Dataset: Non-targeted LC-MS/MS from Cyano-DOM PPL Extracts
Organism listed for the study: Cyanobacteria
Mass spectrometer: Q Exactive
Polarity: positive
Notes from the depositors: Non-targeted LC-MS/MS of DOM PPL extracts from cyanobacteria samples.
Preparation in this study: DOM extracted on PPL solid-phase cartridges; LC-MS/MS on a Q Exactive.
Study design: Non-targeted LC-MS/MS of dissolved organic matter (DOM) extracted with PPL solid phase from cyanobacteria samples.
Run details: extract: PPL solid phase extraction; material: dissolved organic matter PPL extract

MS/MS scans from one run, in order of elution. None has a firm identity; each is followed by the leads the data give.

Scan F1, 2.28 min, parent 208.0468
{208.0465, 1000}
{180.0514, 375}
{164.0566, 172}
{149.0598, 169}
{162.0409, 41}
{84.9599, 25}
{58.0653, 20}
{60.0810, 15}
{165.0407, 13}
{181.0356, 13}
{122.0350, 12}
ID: [M+H]+ of C7H5N5O3; best candidate, uncertain: Pterin-6-carboxylic acid, N=c1nc(O)c2nc(C(=O)O)cnc2[nH]1. Likely class: Pteridines and derivatives.
Chance of each structure for C7H5N5O3 [M+H]+: Pterin-6-carboxylic acid, N=c1nc(O)c2nc(C(=O)O)cnc2[nH]1: 0.57 | 2-amino-4-hydroxypteridine-7-carboxylic acid, Nc1nc(O)c2ncc(C(=O)O)nc2n1: 0.25 | none of these: 0.18
Peaks: 162.0409 C6H4N5O+ | 164.0566 C6H6N5O+ | 180.0514 C6H6N5O2+ | 208.0465 precursor

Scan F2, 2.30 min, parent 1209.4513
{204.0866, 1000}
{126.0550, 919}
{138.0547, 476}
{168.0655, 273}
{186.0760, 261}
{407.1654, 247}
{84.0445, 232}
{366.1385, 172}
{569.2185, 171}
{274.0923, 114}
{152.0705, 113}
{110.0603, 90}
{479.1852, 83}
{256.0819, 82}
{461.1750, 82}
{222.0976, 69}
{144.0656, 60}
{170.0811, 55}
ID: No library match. No confident formula. By mass alone: 144.0656 C6H10NO3+, 110.0603 C6H8NO+, 84.0445 C4H6NO+. Often a marker: 84.0445 (glutamate or glutamine fragment); isomers are possible.

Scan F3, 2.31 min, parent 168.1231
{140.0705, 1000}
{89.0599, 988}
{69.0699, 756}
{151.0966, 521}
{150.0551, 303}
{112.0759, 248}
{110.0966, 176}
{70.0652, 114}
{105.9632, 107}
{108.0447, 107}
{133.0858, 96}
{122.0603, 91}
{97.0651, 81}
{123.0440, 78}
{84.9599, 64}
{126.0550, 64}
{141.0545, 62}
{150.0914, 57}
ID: Likely formula C6H14O4 ([M+NH4]+, ion C6H18NO4+).
Chance of each structure for C6H14O4 [M+NH4]+: Triethylene glycol, OCCOCCOCCO: 0.30 | none of these: 0.70
Peaks: 69.0699 C5H9+ | 89.0599 C4H9O2+ | 97.0651 C6H9O+ | 133.0858 C6H13O3+ | 151.0966 C6H15O4+

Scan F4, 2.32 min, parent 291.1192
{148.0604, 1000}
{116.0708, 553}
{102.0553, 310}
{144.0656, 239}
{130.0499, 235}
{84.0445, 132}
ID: [M+H]+ of C11H18N2O7; a weak lead is CC(O)C(=O)NC(C)C(=O)NC(CCC(=O)O)C(=O)O or something close to it.
Chance of each structure for C11H18N2O7 [M+H]+: CC(O)C(=O)NC(C)C(=O)NC(CCC(=O)O)C(=O)O: 0.69 | none of these: 0.31
Peaks: 84.0445 C4H6NO+ | 102.0553 C4H8NO2+ | 116.0708 C5H10NO2+ | 130.0499 C5H8NO3+ | 144.0656 C6H10NO3+ | 148.0604 C5H10NO4+

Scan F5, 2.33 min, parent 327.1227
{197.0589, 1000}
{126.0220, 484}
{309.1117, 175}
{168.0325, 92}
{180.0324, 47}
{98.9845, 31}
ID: [M+H]+ of C11H22N2O7S, probably CC(C)(CO)C(O)C(=O)NCCC(=O)NCCS(=O)(=O)O.
Chance of each structure for C11H22N2O7S [M+H]+: CC(C)(CO)C(O)C(=O)NCCC(=O)NCCS(=O)(=O)O: 0.79 | none of these: 0.21
Peaks: 126.0220 C2H8NO3S+ | 168.0325 C4H10NO4S+ (piece *CC(=O)NCCS(=O)(=O)O) | 180.0324 C5H10NO4S+ (piece *CCC(=O)NCCS(=O)(=O)O) | 197.0589 C5H13N2O4S+ (piece *NCCC(=O)NCCS(=O)(=O)O) | 309.1117 C11H21N2O6S+

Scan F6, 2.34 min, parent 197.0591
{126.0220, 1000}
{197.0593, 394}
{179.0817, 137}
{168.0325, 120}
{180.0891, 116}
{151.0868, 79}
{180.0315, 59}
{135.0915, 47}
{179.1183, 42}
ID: Ion formula probably C5H13N2O4S+. This spectrum alone may not be enough to confirm it.
Chance of each structure for C5H12N2O4S [M+H]+: 2-(3-aminopropanoylamino)ethanesulfonic acid, NCCC(=O)NCCS(=O)(=O)O (in silico): 0.14 | none of these: 0.86
Peaks: 126.0220 C2H8NO3S+ | 168.0325 C4H10NO4S+ | 197.0593 precursor

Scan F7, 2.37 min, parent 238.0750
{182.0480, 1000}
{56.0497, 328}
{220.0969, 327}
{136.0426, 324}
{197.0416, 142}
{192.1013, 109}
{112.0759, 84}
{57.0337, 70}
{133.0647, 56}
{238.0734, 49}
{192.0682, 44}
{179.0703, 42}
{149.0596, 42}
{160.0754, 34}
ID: [M+H]+ of C8H15NO5S; best candidate, uncertain: 4-methylsulfonyl-2-(propanoylamino)butanoic acid, CCC(=O)NC(CCS(C)(=O)=O)C(=O)O.
Chance of each structure for C8H15NO5S [M+H]+: 4-methylsulfonyl-2-(propanoylamino)butanoic acid, CCC(=O)NC(CCS(C)(=O)=O)C(=O)O: 0.56 | none of these: 0.44
Peaks: 56.0497 C3H6N+ | 57.0337 C3H5O+ | 112.0759 C6H10NO+ | 136.0426 C4H10NO2S+ | 182.0480 C5H12NO4S+ | 192.0682 C7H14NO3S+ | 238.0734 precursor

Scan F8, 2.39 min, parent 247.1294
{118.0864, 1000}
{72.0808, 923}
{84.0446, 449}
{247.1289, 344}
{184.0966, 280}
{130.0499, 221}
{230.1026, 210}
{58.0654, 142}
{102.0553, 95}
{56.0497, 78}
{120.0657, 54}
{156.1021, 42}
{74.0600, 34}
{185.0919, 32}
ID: [M+H]+ of C10H18N2O5; best candidate, uncertain: gamma-glutamylvaline, CC(C)C(NC(=O)CCC(N)C(=O)O)C(=O)O.
Chance of each structure for C10H18N2O5 [M+H]+: gamma-glutamylvaline, CC(C)C(NC(=O)CCC(N)C(=O)O)C(=O)O: 0.70 | 2-amino-5-[[(1S)-1-carboxybutyl]amino]-5-oxopentanoic acid, CCCC(NC(=O)CCC(N)C(=O)O)C(=O)O: 0.04 | none of these: 0.26
Peaks: 56.0497 C3H6N+ | 58.0654 C3H8N+ | 72.0808 C4H10N+ | 84.0446 C4H6NO+ | 102.0553 C4H8NO2+ | 118.0864 C5H12NO2+ | 120.0657 C4H10NO3+ | 130.0499 C5H8NO3+ | 156.1021 C8H14NO2+ | 184.0966 C9H14NO3+ | 230.1026 C10H16NO5+ | 247.1289 precursor

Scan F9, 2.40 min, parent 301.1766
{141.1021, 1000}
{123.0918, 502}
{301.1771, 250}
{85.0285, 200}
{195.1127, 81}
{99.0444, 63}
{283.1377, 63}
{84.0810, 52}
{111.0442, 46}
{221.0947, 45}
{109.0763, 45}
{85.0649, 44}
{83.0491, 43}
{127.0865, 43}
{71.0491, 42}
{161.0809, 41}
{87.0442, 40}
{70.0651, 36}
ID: Ion formula probably C14H25N2O5+. This spectrum alone may not be enough to confirm it.
Peaks: 71.0491 C4H7O+ | 83.0491 C5H7O+ | 84.0810 C5H10N+ | 85.0285 C4H5O2+ | 85.0649 C5H9O+ | 87.0442 C4H7O2+ | 99.0444 C5H7O2+ | 109.0763 C6H9N2+ | 111.0442 C6H7O2+ | 123.0918 C7H11N2+ | 127.0865 C6H11N2O+ | 141.1021 C7H13N2O+ | 161.0809 C7H13O4+ | 195.1127 C10H15N2O2+ | 301.1771 precursor

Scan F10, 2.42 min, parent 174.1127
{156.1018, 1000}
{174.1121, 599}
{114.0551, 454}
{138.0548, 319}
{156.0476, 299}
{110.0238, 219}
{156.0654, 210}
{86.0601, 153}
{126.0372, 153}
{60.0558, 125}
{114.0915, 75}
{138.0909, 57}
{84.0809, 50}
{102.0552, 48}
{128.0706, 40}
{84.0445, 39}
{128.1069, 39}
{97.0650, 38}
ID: Likely formula C8H15NO3 ([M+H]+, ion C8H16NO3+).
Peaks: 84.0809 C5H10N+ | 86.0601 C4H8NO+ | 102.0552 C4H8NO2+ | 114.0551 C5H8NO2+ | 114.0915 C6H12NO+ | 128.0706 C6H10NO2+ | 138.0909 C8H12NO+ | 156.1018 C8H14NO2+ | 174.1121 precursor

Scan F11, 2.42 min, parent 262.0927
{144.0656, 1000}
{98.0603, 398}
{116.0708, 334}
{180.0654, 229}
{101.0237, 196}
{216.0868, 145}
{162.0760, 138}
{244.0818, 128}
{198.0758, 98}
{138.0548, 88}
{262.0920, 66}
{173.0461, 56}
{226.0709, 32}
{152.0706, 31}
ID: [M+H]+ of C10H15NO7; best candidate, uncertain: 2-(3-carboxypropanoylamino)hexanedioic acid, O=C(O)CCCC(NC(=O)CCC(=O)O)C(=O)O.
Chance of each structure for C10H15NO7 [M+H]+: 2-(3-carboxypropanoylamino)hexanedioic acid, O=C(O)CCCC(NC(=O)CCC(=O)O)C(=O)O: 0.58 | none of these: 0.42
Peaks: 98.0603 C5H8NO+ | 101.0237 C4H5O3+ | 116.0708 C5H10NO2+ | 138.0548 C7H8NO2+ | 144.0656 C6H10NO3+ | 162.0760 C6H12NO4+ | 180.0654 C9H10NO3+ | 198.0758 C9H12NO4+ | 216.0868 C9H14NO5+ | 244.0818 C10H14NO6+ | 262.0920 precursor

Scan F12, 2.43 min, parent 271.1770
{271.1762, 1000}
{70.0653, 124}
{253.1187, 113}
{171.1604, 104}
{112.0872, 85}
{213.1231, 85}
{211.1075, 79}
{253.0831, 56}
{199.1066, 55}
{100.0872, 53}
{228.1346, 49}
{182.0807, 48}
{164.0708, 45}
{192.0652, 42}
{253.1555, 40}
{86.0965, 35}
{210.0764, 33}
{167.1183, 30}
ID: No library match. No confident formula. By mass alone: 167.1183 C9H15N2O+, 86.0965 C5H12N+, 70.0653 C4H8N+. Often a marker: 86.0965 (leucine or isoleucine immonium), 70.0653 (proline immonium); isomers are possible.

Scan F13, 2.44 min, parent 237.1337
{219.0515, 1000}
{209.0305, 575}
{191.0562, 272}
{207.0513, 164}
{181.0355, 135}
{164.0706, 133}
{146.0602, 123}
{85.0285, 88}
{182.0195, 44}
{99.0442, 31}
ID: Composition C10H21O6+; not identified further. A better scan would help confirm this. Much of the strong signal is not assigned to this ion.

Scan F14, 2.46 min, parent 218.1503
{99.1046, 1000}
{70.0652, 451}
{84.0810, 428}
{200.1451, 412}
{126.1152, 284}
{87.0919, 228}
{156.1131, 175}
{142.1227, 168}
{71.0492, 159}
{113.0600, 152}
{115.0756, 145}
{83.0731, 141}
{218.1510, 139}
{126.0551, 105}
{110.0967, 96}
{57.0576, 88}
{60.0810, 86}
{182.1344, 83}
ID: Ion formula probably C9H20N3O3+.
Peaks: 60.0810 C3H10N+ | 70.0652 C4H8N+ | 71.0492 C4H7O+ | 84.0810 C5H10N+ | 87.0919 C4H11N2+ | 110.0967 C7H12N+ | 113.0600 C6H9O2+ | 115.0756 C6H11O2+ | 126.0551 C6H8NO2+ | 142.1227 C8H16NO+ | 156.1131 C7H14N3O+ | 218.1510 precursor

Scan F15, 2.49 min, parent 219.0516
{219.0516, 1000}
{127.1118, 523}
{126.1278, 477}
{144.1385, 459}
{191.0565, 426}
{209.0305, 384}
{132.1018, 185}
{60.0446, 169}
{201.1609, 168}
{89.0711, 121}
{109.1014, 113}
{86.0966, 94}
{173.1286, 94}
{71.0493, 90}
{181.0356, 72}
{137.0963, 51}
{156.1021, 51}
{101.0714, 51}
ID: Composition C9H7N4O3+; not identified further. This ion alone may not settle the call.

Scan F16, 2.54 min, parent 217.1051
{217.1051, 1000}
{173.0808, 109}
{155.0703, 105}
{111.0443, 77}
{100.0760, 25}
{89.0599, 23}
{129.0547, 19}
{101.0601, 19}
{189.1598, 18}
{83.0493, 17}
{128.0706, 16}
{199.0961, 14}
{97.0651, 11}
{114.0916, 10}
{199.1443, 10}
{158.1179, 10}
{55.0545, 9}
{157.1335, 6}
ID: Ion formula probably C9H14N4NaO+. This spectrum alone may not be enough to confirm it.

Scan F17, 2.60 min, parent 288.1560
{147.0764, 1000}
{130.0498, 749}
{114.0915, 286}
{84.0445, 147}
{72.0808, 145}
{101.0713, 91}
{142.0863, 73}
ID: [M+H]+ of C12H21N3O5; a weak lead is CC(=O)NC(C(=O)NC(CCC(N)=O)C(=O)O)C(C)C or something close to it.
Chance of each structure for C12H21N3O5 [M+H]+: CC(=O)NC(C(=O)NC(CCC(N)=O)C(=O)O)C(C)C: 0.37 | none of these: 0.63
Peaks: 72.0808 C4H10N+ | 84.0445 C4H6NO+ | 101.0713 C4H9N2O+ | 114.0915 C6H12NO+ | 130.0498 C5H8NO3+ | 142.0863 C7H12NO2+ | 147.0764 C5H11N2O3+

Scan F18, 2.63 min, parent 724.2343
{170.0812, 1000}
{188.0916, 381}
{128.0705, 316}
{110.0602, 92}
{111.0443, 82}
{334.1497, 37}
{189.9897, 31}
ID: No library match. No confident formula. By mass alone: 111.0443 C6H7O2+, 110.0602 C6H8NO+.

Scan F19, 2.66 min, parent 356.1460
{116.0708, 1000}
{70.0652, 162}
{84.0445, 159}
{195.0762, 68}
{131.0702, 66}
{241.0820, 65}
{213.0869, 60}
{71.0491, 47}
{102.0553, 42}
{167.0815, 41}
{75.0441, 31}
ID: Likely formula C15H21N3O7 ([M+H]+, ion C15H22N3O7+).
Chance of each structure: Glu-Glu-Pro, NC(CCC(=O)O)C(=O)NC(CCC(=O)O)C(=O)N1CCCC1C(=O)O as [M+H-H2O]+: 0.18 | O=C(O)CCC(NC(=O)C1CCC(=O)N1)C(=O)N1CCCC1C(=O)O as [M+H]+ (in silico): 0.13 | none of these: 0.69
Peaks: 70.0652 C4H8N+ | 71.0491 C4H7O+ | 84.0445 C4H6NO+ | 102.0553 C4H8NO2+ | 116.0708 C5H10NO2+ | 131.0702 C6H11O3+ | 167.0815 C8H11N2O2+ | 195.0762 C9H11N2O3+ | 213.0869 C9H13N2O4+ | 241.0820 C10H13N2O5+

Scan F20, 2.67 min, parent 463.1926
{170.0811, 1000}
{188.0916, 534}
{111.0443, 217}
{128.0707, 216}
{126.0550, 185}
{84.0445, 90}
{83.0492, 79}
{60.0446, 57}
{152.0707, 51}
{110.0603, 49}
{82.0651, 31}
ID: Ion formula probably C19H31N2O11+.
Peaks: 60.0446 C2H6NO+ | 83.0492 C5H7O+ | 84.0445 C4H6NO+ | 110.0603 C6H8NO+ | 111.0443 C6H7O2+ | 126.0550 C6H8NO2+ | 128.0707 C6H10NO2+ | 152.0707 C8H10NO2+ | 170.0811 C8H12NO3+ | 188.0916 C8H14NO4+

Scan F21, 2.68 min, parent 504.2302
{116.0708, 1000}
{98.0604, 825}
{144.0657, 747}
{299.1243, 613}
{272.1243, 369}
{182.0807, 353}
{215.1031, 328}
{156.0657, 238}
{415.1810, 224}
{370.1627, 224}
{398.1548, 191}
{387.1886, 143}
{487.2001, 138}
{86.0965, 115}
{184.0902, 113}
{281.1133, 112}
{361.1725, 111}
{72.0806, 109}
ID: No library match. No confident formula. By mass alone: 156.0657 C7H10NO3+, 144.0657 C6H10NO3+, 116.0708 C5H10NO2+, 98.0604 C5H8NO+, 86.0965 C5H12N+, 72.0806 C4H10N+.

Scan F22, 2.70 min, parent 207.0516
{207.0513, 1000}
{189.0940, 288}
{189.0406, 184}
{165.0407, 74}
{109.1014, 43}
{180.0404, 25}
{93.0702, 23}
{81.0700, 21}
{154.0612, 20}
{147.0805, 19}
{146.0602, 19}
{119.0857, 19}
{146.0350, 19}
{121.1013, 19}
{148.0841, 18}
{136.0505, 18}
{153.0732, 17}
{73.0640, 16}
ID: Likely formula C8H6N4O3 ([M+H]+, ion C8H7N4O3+).

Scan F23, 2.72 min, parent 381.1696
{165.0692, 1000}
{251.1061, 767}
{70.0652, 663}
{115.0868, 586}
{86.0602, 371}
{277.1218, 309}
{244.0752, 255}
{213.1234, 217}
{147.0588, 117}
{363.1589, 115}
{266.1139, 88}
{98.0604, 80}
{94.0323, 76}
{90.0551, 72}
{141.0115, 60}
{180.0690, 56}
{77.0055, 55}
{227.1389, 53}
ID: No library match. Candidate ion formulas, none certain: C15H29N2O7S+ (score 0.54, explains 100%). The first would be C15H28N2O7S as [M+H]+. If C15H29N2O7S+: fragment formulas: 363.1589 C15H27N2O6S+, 277.1218 C11H21N2O4S+, 251.1061 C9H19N2O4S+, 227.1389 C11H19N2O3+, 213.1234 C10H17N2O3+, 180.0690 C6H14NO3S+, 147.0588 C5H11N2OS+, 141.0115 C5H5N2OS+, 115.0868 C5H11N2O+, 98.0604 C5H8NO+, 94.0323 C2H8NOS+, 90.0551 C3H8NO2+, 86.0602 C4H8NO+, 77.0055 C2H5OS+, 70.0652 C4H8N+. Mass differences fit H2O to 363.1589.

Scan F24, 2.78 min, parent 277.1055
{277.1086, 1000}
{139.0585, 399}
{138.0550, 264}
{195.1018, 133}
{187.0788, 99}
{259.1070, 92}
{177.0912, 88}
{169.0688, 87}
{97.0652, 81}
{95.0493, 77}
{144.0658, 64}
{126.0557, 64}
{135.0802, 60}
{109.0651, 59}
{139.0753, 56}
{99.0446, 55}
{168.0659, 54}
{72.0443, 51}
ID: Possibly a dimer of the ion at 139.0585. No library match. No confident formula. By mass alone: 168.0659 C8H10NO3+, 144.0658 C6H10NO3+, 126.0557 C6H8NO2+, 109.0651 C7H9O+, 99.0446 C5H7O2+, 97.0652 C6H9O+, 95.0493 C6H7O+, 72.0443 C3H6NO+.

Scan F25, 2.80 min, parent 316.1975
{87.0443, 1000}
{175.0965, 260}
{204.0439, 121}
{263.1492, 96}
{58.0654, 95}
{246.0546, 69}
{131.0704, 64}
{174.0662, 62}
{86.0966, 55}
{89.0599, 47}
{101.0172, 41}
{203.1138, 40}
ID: Ion formula probably C12H30NO8+. This ion alone may not settle the call.
Peaks: 58.0654 C3H8N+ | 86.0966 C5H12N+ | 87.0443 C4H7O2+ | 89.0599 C4H9O2+ | 131.0704 C6H11O3+ | 263.1492 C12H23O6+
